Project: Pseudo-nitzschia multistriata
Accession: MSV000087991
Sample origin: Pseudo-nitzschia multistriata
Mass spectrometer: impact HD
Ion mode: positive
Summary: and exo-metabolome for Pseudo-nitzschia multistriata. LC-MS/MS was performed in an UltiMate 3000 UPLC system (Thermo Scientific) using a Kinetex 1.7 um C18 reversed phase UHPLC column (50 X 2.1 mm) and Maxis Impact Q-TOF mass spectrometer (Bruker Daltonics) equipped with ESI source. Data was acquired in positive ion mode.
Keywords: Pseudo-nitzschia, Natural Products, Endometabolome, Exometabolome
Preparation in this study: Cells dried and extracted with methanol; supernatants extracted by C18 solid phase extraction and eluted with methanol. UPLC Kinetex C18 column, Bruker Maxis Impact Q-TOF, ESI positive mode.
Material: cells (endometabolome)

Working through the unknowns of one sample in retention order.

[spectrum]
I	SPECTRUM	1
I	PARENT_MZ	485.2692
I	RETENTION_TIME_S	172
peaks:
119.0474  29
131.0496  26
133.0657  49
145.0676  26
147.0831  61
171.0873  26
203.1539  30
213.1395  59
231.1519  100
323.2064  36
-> By mass alone: 171.0873 C6H11N4O2+.

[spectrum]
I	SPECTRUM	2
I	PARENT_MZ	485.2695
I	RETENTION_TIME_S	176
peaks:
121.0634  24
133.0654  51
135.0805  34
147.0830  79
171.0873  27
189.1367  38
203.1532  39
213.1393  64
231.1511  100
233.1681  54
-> By mass alone: 171.0873 C6H11N4O2+, 135.0805 C9H11O+.

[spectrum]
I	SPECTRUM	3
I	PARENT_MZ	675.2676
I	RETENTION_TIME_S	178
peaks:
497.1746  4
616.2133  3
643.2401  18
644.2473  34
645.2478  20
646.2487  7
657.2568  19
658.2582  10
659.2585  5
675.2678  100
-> Mass differences fit H2O to 657.2568, CH4O to 643.2401. Formula candidates: C38H40N2NaO8+, score 0.08.

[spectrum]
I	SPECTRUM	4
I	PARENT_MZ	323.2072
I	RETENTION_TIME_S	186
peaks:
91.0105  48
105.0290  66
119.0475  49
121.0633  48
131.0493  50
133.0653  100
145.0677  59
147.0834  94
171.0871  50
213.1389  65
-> By mass alone: 171.0871 C6H11N4O2+.

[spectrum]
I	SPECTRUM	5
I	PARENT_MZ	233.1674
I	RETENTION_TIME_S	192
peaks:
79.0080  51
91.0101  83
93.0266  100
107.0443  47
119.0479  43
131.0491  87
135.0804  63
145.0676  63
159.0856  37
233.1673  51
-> No confident match or formula.

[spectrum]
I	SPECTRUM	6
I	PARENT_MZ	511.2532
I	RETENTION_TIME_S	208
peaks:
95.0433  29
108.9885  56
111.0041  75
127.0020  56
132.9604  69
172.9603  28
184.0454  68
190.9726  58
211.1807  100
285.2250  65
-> By mass alone: 127.0020 C5H3O4+.

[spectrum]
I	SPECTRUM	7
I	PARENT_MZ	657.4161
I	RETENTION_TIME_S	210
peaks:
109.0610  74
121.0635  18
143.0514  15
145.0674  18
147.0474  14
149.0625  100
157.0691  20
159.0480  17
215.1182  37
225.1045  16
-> No confident match or formula.

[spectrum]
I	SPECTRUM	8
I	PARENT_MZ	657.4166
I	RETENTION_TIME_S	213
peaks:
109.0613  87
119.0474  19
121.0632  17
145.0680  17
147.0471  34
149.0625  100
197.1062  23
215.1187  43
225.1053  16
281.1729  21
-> No confident match or formula.

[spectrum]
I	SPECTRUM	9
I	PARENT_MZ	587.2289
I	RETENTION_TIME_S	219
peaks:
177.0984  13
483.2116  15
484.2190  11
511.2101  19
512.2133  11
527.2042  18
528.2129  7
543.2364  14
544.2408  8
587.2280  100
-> No annotation.

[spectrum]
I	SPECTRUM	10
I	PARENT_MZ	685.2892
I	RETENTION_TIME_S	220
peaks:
530.1909  42 [C29H28N3O7+]
579.2224  20 [C33H31N4O6+]
580.2662  23 [C31H38N3O8+]
593.2385  23 [C34H33N4O6+ loss of C3H8O3]
603.2269  20
617.2399  26 [C36H33N4O6+ loss of CH8O3]
635.2505  100 [C36H35N4O7+ loss of CH6O2]
636.2557  51 [C36H36N4O7+•]
653.2640  25
685.2891  94 [C37H41N4O9+ precursor]
-> C37H41N4O9+; most likely C37H40N4O9 as [M+H]+. No structure assigned.

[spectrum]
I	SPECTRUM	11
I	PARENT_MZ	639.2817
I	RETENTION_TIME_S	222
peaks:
509.2515  21 [C28H35N3O6+•]
537.2485  37 [C32H33N4O4+]
561.2457  27 [C31H35N3O7+•]
565.2435  46 [C33H33N4O5+ loss of C3H6O2]
569.2742  57 [C33H37N4O5+ loss of C3H2O2]
570.2748  20
597.2703  100 [C34H37N4O6+ loss of C2H2O]
598.2720  40
607.2523  31
639.2842  40 [C36H39N4O7+ precursor]
-> C36H39N4O7+; most likely C36H38N4O7 as [M+H]+. No structure assigned. This scan alone may not settle the call.
Candidates for C36H38N4O7 [M+H]+, with the chance of each: C=CC1=C(C)C(C=C2N=C(C3=c4[nH]c(=Cc5[nH]c(C=O)c(C)c5CC)c(C)c4C(=O)C3C(=O)OC)C(CCC(=O)OC)C2C)=NC1=O (0.14); C=Cc1c2[nH]c(c1CO)C=C1NC(=C3c4[nH]c(c(C)c4C(=O)C3C(=O)OC)C=c3[nH]c(c(C=O)c3CC)=C2)C(CCC(=O)OC)C1C (0.05); C=Cc1c2[nH]c(c1C)C=C1NC(=C3c4[nH]c(c(CO)c4C(=O)C3C(=O)OC)C=c3[nH]c(c(C=O)c3CC)=C2)C(CCC(=O)OC)C1C (0.03); other (0.78)

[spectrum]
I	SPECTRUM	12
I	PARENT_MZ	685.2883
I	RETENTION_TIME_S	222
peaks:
580.2661  100 [C31H38N3O8+]
581.2687  35
607.2545  11 [C35H35N4O6+ loss of C2H6O3]
625.2642  17 [C35H37N4O7+ loss of C2H4O2]
626.2701  13
627.2790  15
635.2486  16 [C36H35N4O7+ loss of CH6O2]
655.2764  21 [C36H39N4O8+ loss of CH2O]
667.2784  18 [C37H39N4O8+ loss of H2O]
685.2869  20 [C37H41N4O9+ precursor]
-> C37H41N4O9+; most likely C37H40N4O9 as [M+H]+. No structure assigned.

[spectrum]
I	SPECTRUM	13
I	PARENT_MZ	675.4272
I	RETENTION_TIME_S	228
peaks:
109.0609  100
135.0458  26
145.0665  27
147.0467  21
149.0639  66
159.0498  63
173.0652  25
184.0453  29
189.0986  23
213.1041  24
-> Unknown.

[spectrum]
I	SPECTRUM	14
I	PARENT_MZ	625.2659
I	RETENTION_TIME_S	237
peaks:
489.1883  46 [C27H27N3O6+•]
531.2360  95
549.2173  47
549.2447  50
581.2390  50 [C33H33N4O6+ loss of C2H4O]
591.2285  63
591.2548  54
593.2386  72 [C34H33N4O6+ loss of CH4O]
623.2875  100
625.2685  58 [C35H37N4O7+ precursor]
-> C35H37N4O7+; most likely C35H36N4O7 as [M+H]+. No structure assigned. This scan alone may not settle the call.

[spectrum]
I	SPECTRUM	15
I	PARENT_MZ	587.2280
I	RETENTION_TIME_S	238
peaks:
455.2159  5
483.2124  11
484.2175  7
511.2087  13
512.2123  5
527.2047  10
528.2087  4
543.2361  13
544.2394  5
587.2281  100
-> Mass differences fit CO2 to 543.2361, C2H4O2 to 527.2047. Formula candidates: C26H39N2O11S+, score 0.13.

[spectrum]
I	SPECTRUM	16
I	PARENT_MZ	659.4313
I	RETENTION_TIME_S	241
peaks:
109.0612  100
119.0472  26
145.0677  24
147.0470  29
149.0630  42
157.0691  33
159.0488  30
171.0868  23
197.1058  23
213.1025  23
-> No confident match or formula.

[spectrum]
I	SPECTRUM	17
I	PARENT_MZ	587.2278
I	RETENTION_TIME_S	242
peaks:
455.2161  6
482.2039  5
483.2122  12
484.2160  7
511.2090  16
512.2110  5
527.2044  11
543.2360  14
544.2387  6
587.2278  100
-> Mass differences fit CO2 to 543.2360, C2H4O2 to 527.2044.

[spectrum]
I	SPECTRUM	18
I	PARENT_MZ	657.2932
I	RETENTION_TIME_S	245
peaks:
511.2662  44 [C28H37N3O6+•]
537.2463  85 [C29H35N3O7+•]
538.2529  51 [C29H36N3O7+]
553.2802  39
581.2740  59 [C34H37N4O5+ loss of C2H4O3]
597.2705  85 [C34H37N4O6+ loss of C2H4O2]
598.2762  71
613.3017  100 [C35H41N4O6+ loss of CO2]
614.3040  49
625.2676  69 [C35H37N4O7+ loss of CH4O]
-> Ion formula probably C36H41N4O8+. This ion alone may not settle the call.

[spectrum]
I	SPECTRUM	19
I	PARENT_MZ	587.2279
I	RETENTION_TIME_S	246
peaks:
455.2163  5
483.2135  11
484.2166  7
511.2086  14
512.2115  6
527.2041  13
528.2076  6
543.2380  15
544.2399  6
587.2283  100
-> Mass differences fit CO2 to 543.2380. Formula candidates: C26H39N2O11S+, score 0.21.

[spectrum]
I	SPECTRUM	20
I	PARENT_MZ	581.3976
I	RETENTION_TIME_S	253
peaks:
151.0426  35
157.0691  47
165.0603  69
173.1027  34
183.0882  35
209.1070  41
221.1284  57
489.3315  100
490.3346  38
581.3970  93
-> By mass alone: 173.1027 C6H13N4O2+.

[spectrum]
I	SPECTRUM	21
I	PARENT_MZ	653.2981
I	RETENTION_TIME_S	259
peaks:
465.2225  14 [C35H29O+]
480.2471  16
503.2394  10
535.2676  24
579.2593  100 [C34H35N4O5+ loss of C3H6O2]
580.2622  39
594.2831  25
595.2863  10
621.2719  15 [C36H37N4O6+ loss of CH4O]
653.2986  80 [C37H41N4O7+ precursor]
-> C37H41N4O7+; most likely C37H40N4O7 as [M+H]+. No structure assigned.
Candidates for C37H40N4O7 [M+H]+, with the chance of each: C=Cc1c2[nH]c(c1C)C=C1N=C(C(=C(O)C(=O)OC)C3=NC(=CC4=NC(=C2)C(C)=C4CC)C(C)=C3C(=O)OC)C(CCC(=O)OC)C1C (0.13); other (0.87)

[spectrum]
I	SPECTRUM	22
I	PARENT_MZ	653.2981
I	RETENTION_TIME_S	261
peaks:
465.2232  12
480.2471  11
503.2379  9
535.2679  19
551.2616  12 [C30H37N3O7+•]
579.2589  100 [C34H35N4O5+ loss of C3H6O2]
580.2628  38
594.2827  18 [C35H38N4O5+•]
621.2713  11 [C36H37N4O6+ loss of CH4O]
653.2982  83 [C37H41N4O7+ precursor]
-> C37H41N4O7+; most likely C37H40N4O7 as [M+H]+. No structure assigned.
Candidates for C37H40N4O7 [M+H]+, with the chance of each: C=Cc1c2[nH]c(c1C)C=C1N=C(C(=C(O)C(=O)OC)C3=NC(=CC4=NC(=C2)C(C)=C4CC)C(C)=C3C(=O)OC)C(CCC(=O)OC)C1C (0.13); other (0.87)

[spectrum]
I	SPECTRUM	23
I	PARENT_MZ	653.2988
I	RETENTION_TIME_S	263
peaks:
465.2223  25 [C35H29O+]
480.2445  15 [C34H30N3+]
535.2664  29 [C30H37N3O6+•]
551.2574  10
579.2607  90 [C34H35N4O5+ loss of C3H6O2]
580.2626  37
594.2805  25
595.2891  14
621.2711  19 [C36H37N4O6+ loss of CH4O]
653.2979  100 [C37H41N4O7+ precursor]
-> C37H41N4O7+; most likely C37H40N4O7 as [M+H]+. No structure assigned.
Candidates for C37H40N4O7 [M+H]+, with the chance of each: C=Cc1c2[nH]c(c1C)C=C1N=C(C(=C(O)C(=O)OC)C3=NC(=CC4=NC(=C2)C(C)=C4CC)C(C)=C3C(=O)OC)C(CCC(=O)OC)C1C (0.12); other (0.88)

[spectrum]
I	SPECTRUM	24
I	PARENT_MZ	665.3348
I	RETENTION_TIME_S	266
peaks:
184.0444  49
495.2623  50 [C29H37NO6+•]
534.2532  19 [C37H32N3O+]
551.3267  37 [C36H43N2O3+]
593.2705  18
605.3155  52
606.3127  22
607.3934  17
663.4583  15
665.3336  100 [C39H45N4O6+ precursor]
-> Ion formula probably C39H45N4O6+.

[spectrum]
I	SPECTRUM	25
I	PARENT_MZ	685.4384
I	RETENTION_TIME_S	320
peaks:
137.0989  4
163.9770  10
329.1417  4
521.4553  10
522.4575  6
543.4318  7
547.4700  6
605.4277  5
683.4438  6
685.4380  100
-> Ion formula probably C42H63NaO4P+. This ion alone may not settle the call.

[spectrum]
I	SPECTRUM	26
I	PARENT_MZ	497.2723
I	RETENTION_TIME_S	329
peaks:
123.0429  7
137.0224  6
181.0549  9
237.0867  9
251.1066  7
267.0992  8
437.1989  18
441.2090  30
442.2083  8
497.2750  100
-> Mass differences fit C4H8 to 441.2090.

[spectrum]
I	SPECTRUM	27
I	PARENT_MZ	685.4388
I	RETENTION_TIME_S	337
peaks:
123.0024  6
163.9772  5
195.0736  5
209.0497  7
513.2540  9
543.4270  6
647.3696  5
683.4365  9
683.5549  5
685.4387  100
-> Ion formula probably C42H63NaO4P+. This ion alone may not settle the call.

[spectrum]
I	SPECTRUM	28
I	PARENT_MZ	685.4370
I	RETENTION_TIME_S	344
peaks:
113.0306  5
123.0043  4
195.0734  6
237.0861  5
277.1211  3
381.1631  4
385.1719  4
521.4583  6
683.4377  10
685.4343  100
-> Ion formula probably C42H63NaO4P+. This ion alone may not settle the call.

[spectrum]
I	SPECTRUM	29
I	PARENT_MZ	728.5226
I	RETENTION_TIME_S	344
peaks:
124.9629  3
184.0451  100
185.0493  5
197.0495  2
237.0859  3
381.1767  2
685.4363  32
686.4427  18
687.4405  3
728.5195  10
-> Ion formula probably C40H75NO8P+. This ion alone may not settle the call.

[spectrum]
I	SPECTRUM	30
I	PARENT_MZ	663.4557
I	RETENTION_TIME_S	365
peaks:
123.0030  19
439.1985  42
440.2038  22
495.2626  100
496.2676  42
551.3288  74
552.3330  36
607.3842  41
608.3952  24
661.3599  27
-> The ion is C42H64O4P+. This scan alone may not settle the call.

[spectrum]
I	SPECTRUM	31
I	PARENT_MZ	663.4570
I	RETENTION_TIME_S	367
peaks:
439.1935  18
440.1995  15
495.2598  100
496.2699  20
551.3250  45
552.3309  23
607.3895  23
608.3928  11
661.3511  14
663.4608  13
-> The ion is C42H64O4P+. This scan alone may not settle the call. Some main peaks are unassigned, so the spectrum may be mixed.

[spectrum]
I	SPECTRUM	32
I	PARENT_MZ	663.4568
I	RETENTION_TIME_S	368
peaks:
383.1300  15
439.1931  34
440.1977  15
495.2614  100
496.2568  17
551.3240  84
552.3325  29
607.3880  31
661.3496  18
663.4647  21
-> Ion formula probably C42H64O4P+.

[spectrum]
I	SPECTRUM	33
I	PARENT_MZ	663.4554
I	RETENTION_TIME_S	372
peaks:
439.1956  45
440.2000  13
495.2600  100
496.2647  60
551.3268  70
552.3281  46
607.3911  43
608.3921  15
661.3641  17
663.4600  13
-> The ion is C42H64O4P+. This scan alone may not settle the call. Some main peaks are unassigned, so the spectrum may be mixed.

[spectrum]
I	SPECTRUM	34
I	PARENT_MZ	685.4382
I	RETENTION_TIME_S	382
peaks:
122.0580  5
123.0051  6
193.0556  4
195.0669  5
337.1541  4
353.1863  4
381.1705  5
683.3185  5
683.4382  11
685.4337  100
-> Ion formula probably C42H63NaO4P+. This ion alone may not settle the call.
